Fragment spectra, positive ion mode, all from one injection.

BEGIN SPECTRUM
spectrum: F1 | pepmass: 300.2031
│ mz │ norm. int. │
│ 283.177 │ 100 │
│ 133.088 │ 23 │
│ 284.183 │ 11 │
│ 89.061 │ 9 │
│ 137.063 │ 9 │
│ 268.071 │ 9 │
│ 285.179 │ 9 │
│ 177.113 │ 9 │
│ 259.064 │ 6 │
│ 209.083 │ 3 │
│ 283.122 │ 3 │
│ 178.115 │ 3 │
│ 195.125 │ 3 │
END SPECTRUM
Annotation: Precursor loses NH3 to 283.177. Fragments with one fitting formula: 89.061 C4H9O2+. tR 2.0 min.

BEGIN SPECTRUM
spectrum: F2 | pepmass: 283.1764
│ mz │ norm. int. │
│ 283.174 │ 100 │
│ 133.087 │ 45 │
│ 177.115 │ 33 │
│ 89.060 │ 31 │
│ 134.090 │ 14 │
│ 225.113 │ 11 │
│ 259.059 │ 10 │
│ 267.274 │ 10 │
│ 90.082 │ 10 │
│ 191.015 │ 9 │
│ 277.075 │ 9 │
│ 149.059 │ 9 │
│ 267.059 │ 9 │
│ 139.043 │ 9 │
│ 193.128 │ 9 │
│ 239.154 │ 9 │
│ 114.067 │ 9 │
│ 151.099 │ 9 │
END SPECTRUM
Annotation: Fragments with one fitting formula: 89.060 C4H9O2+. Candidate ion formulas, none certain: C12H27O7+, score 0.25. tR 2.0 min.

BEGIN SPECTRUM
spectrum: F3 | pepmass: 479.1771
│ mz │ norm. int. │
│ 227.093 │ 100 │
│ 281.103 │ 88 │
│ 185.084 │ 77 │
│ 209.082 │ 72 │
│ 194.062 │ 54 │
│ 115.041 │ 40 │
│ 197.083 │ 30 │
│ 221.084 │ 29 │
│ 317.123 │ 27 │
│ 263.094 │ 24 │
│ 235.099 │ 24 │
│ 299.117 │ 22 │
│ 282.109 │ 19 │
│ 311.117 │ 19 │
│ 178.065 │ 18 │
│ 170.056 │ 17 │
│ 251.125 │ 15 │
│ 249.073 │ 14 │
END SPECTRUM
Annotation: Likely Kelampayoside A, COc1cc(OC2OC(COC3OCC(O)(CO)C3O)C(O)C(O)C2O)cc(OC)c1OC or a close isomer (C20H30O13, [M+H]+). Class: Organooxygen compounds. tR 2.0 min.
Possible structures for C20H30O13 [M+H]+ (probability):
Kelampayoside A, COc1cc(OC2OC(COC3OCC(O)(CO)C3O)C(O)C(O)C2O)cc(OC)c1OC (0.23)
COc1cc(OC2OC(COC3OCC(O)C(O)C3O)C(O)C(O)C2O)cc(OC)c1OC (0.03)
other (0.74)
Fragment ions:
317.123 C14H21O8+
311.117 C15H19O7+
299.117 C14H19O7+
281.103 C14H17O6+
263.094 C14H15O5+
235.099 C13H15O4+
227.093 C11H15O5+
221.084 C12H13O4+
209.082 C11H13O4+
197.083 C10H13O4+
185.084 C9H13O4+
115.041 C5H7O3+

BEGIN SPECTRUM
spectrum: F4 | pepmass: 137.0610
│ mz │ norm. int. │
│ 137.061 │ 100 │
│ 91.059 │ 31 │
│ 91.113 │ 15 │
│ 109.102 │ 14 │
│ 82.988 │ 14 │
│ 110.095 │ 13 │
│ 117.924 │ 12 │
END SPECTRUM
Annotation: Tentative composition C8H9O2+. tR 2.1 min.

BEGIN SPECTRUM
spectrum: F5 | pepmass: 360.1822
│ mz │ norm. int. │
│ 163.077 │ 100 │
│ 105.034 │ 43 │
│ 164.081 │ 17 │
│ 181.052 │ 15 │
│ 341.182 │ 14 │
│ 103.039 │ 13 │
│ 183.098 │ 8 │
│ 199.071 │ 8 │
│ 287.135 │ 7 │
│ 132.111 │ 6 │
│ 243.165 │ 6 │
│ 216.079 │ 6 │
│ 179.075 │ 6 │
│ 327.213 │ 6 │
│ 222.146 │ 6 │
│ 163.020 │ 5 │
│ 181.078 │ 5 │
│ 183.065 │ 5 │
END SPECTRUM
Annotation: Tentative composition C20H26NO5+. tR 2.1 min.
Fragment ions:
183.065 C9H11O4+
181.052 C9H9O4+
163.077 C10H11O2+
105.034 C7H5O+
103.039 C4H7O3+

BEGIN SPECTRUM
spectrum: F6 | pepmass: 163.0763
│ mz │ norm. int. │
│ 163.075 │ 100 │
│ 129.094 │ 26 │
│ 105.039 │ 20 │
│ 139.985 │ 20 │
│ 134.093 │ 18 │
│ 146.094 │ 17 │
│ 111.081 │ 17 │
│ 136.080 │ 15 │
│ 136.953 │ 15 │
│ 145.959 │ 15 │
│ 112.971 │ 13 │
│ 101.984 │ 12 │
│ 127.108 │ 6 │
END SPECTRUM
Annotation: Tentative composition C10H11O2+. This scan alone may not settle the call. tR 2.1 min.

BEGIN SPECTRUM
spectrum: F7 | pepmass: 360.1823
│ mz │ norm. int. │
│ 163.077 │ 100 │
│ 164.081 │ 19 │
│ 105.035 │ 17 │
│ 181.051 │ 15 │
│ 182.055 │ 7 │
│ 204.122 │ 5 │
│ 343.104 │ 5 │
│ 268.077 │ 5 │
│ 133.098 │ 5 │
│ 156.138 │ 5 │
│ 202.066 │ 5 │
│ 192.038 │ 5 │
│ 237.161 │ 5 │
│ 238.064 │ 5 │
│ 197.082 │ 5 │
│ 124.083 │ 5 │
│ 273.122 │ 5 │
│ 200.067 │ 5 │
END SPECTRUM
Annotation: Tentative composition C20H26NO5+. tR 2.1 min.
Fragment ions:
197.082 C10H13O4+
181.051 C9H9O4+
163.077 C10H11O2+
156.138 C9H18NO+
105.035 C7H5O+

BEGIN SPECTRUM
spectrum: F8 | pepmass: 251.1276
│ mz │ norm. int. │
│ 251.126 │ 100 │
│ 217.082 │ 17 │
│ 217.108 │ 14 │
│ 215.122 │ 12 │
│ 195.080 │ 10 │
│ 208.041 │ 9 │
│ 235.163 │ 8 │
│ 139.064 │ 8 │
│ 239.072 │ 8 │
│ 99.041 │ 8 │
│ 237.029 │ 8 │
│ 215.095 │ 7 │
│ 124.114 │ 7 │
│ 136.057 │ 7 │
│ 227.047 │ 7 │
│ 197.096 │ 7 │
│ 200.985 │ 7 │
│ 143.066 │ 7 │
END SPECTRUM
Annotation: Ion formula C12H20NaO4+; adduct and structure open. This ion alone may not settle the call. tR 2.1 min.

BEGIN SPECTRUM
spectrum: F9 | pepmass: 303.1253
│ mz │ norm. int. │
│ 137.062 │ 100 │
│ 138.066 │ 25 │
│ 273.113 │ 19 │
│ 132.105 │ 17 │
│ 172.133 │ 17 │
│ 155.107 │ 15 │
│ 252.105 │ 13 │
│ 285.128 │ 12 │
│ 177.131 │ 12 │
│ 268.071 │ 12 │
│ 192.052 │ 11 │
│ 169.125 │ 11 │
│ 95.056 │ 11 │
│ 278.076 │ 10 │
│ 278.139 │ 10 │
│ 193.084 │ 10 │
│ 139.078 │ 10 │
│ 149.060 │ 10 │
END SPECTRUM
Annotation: Tentative composition C17H19O5+. Much of the strong signal is not assigned to this ion. tR 2.1 min.

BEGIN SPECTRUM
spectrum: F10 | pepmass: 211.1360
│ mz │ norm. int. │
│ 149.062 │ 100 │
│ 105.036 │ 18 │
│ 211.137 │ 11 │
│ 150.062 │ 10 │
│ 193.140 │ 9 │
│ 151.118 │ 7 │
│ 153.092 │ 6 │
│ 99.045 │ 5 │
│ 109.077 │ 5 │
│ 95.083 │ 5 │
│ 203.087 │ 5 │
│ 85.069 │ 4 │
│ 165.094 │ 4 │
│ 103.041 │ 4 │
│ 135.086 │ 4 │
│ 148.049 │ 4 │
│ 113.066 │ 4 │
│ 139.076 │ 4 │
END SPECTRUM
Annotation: Tentative composition C12H19O3+. tR 2.1 min.
Fragment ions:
165.094 C10H13O2+ (C2H6O lost)
153.092 C9H13O2+ (C3H6O lost)
149.062 C9H9O2+ (C3H10O lost)
105.036 C7H5O+
103.041 C4H7O3+
99.045 C5H7O2+

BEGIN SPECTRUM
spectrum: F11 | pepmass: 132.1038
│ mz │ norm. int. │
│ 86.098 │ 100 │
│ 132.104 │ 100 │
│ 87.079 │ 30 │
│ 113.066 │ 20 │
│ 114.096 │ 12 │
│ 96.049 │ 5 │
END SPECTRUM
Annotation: Likely formula C6H13NO2 ([M+H]+, ion C6H14NO2+). tR 2.1 min.
Possible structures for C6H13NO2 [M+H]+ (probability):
2-hydroxy-3,3-dimethylbutanamide, CC(C)(C)C(O)C(N)=O (in silico) (0.06)
2-hydroxy-3-methylpentanamide, CCC(C)C(O)C(N)=O (0.05)
other (0.89)
Fragment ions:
132.104 C6H14NO2+ precursor
86.098 C5H12N+ (CH2O2 lost)

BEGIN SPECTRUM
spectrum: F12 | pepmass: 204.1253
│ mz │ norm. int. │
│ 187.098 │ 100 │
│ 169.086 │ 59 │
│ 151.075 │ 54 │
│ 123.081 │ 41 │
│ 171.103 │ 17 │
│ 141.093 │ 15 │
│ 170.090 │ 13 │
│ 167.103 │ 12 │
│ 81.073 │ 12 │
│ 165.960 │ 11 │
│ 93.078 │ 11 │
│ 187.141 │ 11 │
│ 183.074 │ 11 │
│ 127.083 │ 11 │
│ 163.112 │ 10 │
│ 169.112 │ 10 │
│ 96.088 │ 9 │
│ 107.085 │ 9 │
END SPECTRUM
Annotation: Ion formula C9H18NO4+; adduct and structure open. This scan alone may not settle the call. tR 2.1 min.
Fragment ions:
187.098 C9H15O4+ (NH3 lost)
169.086 C9H13O3+ (H2O + NH3 lost)
141.093 C8H13O2+ (CH5NO2 lost)
123.081 C8H11O+ (CH7NO3 lost)
107.085 C8H11+ (CH7NO4 lost)

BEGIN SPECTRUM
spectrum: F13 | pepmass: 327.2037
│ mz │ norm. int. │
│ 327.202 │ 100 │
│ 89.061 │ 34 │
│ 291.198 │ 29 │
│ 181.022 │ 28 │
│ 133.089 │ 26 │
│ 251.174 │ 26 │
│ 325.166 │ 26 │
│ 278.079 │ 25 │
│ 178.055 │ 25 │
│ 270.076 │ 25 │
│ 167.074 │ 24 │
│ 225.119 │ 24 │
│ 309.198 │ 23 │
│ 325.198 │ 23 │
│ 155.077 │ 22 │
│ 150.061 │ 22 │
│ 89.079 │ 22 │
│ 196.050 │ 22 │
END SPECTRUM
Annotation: Tentatively heptaethylene glycol, OCCOCCOCCOCCOCCOCCOCCO (C14H30O8, [M+H]+). Much of the strong signal is not assigned to this ion. tR 2.1 min.

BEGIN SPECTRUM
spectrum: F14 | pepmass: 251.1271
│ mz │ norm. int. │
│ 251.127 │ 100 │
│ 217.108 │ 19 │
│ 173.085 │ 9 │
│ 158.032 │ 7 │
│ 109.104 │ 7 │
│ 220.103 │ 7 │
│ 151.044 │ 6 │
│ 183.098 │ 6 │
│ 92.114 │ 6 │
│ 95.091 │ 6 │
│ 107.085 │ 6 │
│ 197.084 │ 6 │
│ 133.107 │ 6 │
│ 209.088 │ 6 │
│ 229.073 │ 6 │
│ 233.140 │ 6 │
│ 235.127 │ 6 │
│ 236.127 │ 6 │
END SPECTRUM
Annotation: Tentative composition C12H20NaO4+. This ion alone may not settle the call. tR 2.2 min.

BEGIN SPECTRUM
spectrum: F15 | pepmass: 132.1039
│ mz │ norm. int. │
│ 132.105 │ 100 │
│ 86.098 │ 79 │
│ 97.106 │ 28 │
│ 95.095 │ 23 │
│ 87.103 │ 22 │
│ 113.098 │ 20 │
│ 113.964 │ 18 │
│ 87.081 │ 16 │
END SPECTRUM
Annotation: Ion formula C6H14NO2+; adduct and structure open. This scan alone may not settle the call. tR 2.2 min.

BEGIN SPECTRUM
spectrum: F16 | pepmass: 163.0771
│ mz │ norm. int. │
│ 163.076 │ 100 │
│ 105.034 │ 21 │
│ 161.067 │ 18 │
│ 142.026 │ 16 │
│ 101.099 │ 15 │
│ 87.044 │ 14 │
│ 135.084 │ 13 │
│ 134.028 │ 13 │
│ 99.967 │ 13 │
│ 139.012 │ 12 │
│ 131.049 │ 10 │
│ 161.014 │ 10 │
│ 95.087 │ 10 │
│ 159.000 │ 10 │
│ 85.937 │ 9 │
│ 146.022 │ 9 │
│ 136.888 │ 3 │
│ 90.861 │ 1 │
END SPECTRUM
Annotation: Tentative composition C10H11O2+. This scan alone may not settle the call. tR 2.2 min.

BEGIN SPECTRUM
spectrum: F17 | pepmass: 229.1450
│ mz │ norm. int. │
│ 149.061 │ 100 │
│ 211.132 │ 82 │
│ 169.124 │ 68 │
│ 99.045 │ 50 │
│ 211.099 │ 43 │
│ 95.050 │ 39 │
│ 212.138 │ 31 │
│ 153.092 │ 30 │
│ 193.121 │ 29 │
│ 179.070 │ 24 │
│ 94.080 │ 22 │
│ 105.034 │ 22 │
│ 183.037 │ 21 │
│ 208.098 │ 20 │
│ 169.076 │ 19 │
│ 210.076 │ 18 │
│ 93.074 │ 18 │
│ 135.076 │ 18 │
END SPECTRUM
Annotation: Tentative composition C12H21O4+. tR 2.2 min.

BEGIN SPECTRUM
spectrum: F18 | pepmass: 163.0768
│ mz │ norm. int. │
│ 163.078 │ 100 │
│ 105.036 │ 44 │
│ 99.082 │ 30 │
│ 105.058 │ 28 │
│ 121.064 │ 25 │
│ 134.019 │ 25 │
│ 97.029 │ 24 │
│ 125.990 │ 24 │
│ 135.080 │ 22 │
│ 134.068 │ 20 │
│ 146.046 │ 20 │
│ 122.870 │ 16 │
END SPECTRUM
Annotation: Likely formula C10H10O2 ([M+H]+, ion C10H11O2+). tR 2.2 min.

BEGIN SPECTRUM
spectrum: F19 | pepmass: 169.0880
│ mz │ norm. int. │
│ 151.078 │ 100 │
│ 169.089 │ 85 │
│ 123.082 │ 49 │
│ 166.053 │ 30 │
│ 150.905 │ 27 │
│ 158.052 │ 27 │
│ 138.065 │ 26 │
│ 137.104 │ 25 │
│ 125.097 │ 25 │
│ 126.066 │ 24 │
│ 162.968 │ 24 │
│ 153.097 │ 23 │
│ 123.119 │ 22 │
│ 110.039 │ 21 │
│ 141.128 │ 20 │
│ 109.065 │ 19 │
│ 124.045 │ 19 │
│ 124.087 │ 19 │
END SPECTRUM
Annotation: Tentative composition C9H13O3+. tR 2.2 min.

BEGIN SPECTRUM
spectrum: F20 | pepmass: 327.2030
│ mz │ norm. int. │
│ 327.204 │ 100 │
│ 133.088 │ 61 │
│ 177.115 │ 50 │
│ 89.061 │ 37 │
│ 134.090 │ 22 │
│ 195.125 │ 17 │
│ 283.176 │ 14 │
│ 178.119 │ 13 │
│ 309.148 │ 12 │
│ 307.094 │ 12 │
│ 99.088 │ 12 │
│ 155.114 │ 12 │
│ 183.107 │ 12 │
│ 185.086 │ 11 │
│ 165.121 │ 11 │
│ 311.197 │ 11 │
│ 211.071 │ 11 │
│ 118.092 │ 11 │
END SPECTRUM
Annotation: Tentatively heptaethylene glycol, OCCOCCOCCOCCOCCOCCOCCO (C14H30O8, [M+H]+). tR 2.2 min.

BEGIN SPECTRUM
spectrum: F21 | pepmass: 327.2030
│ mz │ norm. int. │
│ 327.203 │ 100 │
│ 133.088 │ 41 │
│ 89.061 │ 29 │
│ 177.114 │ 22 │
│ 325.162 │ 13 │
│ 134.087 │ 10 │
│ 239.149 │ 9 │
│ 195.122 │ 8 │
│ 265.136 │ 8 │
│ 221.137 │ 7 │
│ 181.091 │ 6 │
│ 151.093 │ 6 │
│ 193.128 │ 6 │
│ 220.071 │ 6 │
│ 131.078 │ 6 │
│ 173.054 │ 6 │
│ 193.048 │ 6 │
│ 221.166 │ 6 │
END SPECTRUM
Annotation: Tentatively heptaethylene glycol, OCCOCCOCCOCCOCCOCCOCCO (C14H30O8, [M+H]+). tR 2.3 min.

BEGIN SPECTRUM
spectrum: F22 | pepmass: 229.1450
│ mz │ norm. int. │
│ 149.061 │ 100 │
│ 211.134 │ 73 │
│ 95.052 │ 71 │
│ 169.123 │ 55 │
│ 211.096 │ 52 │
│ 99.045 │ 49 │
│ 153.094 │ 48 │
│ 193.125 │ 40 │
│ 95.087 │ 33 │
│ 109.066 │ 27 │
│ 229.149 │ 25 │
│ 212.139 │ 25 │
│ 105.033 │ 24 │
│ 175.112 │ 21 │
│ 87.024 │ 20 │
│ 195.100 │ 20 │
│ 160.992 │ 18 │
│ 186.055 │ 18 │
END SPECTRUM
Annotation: Tentative composition C12H21O4+. tR 2.3 min.
Fragment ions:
211.134 C12H19O3+ (H2O lost)
193.125 C12H17O2+ (2 H2O lost)
175.112 C12H15O+ (3 H2O lost)
169.123 C10H17O2+ (C2H4O2 lost)
149.061 C9H9O2+ (C3H12O2 lost)
109.066 C7H9O+
99.045 C5H7O2+
95.087 C7H11+
95.052 C6H7O+

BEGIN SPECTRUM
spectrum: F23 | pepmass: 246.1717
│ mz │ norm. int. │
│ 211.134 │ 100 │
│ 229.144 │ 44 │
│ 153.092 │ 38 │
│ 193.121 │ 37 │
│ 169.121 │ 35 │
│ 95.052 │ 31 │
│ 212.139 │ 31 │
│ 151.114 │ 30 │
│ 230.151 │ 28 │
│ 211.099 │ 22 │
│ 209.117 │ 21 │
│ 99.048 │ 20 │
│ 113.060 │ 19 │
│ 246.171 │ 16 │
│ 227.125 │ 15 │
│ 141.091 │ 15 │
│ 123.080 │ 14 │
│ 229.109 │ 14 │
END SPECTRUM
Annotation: Ion formula C12H24NO4+; adduct and structure open. tR 2.3 min.

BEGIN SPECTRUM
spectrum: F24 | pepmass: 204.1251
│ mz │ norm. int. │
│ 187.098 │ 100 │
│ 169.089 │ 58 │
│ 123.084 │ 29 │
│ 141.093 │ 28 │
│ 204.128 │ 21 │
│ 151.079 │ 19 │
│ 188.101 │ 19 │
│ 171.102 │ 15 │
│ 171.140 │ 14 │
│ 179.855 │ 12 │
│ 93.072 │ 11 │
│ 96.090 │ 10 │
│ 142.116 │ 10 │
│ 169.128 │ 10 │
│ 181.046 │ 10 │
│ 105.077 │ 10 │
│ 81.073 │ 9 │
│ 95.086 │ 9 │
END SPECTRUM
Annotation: Tentative composition C9H18NO4+. tR 2.3 min.
Fragment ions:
187.098 C9H15O4+ (NH3 lost)
169.089 C9H13O3+ (H2O + NH3 lost)
141.093 C8H13O2+ (CH5NO2 lost)
95.086 C7H11+
93.072 C7H9+

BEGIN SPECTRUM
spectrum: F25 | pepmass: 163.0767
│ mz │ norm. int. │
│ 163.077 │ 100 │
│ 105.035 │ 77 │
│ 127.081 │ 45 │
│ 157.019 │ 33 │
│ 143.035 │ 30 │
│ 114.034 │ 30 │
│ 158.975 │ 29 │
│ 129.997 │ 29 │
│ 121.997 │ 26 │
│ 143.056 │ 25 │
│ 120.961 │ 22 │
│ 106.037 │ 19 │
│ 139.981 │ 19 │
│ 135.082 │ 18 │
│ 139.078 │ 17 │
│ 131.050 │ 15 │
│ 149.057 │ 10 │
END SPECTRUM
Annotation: Tentative composition C10H11O2+. Much of the strong signal is not assigned to this ion. tR 2.3 min.

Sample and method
Organism: Homo sapiens
Mass spectrometer: maXis
Preparation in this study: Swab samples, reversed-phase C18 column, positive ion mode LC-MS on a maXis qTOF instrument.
Study design: Skin and body-site metabolomes of human volunteers (surfers) sampled at several body sites. Each volunteer was swabbed at up to nine body sites, allowing comparison of metabolite profiles between body sites.
Material: skin swab, foot
Method: C18 column, positive mode, maXis
Project: Surferbiome Morocco
Accession: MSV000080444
